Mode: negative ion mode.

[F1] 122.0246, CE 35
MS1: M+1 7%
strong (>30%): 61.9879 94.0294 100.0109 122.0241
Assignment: Ion formula probably C6H4NO2-. A better scan would help confirm this. RT = 138 s

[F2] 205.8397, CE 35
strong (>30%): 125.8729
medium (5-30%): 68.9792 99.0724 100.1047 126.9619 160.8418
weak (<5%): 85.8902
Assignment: Reads as inorganic or metal-containing ion. RT = 139 s

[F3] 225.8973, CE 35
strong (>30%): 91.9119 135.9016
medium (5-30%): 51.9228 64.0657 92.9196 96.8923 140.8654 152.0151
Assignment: Reads as inorganic or metal-containing ion. RT = 139 s

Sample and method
Source: Vibrio cholerae
Instrument: Thermo Fusion Orbitrap
Study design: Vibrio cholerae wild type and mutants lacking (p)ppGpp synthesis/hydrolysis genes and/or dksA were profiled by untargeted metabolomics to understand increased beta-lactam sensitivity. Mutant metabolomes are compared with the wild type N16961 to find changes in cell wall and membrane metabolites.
Method: rp neg
Material: bacterial cells
Strain: N16961 background
Title: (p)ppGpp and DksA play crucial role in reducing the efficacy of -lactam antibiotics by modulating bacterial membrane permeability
